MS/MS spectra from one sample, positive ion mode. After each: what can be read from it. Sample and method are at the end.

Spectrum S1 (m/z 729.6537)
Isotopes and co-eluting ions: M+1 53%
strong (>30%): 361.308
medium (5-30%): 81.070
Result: Probably CE 22:1, C49H86O2, as [M+Na]+. Elutes at 693 s. Collision energy 30.

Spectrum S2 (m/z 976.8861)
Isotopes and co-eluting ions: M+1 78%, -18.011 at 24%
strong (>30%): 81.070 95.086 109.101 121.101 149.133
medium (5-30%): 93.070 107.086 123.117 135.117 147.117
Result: By mass alone: 149.133 C11H17+, 121.101 C9H13+, 109.101 C8H13+, 95.086 C7H11+, 81.070 C6H9+. Elutes at 694 s. Collision energy 30.

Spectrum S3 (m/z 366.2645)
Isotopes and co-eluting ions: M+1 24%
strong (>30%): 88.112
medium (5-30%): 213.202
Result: Tentative composition C21H36NO4+. A better scan would help confirm this. Elutes at 694 s. Collision energy 30.

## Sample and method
Species: Arabidopsis thaliana
MS platform: Thermo Q Exactive HF hybrid Orbitrap
Material: plant tissue
Method: lipidomics, CSH C18, positive mode
Study: Arabidopsis Nit1 knockout metabolomics
Accession: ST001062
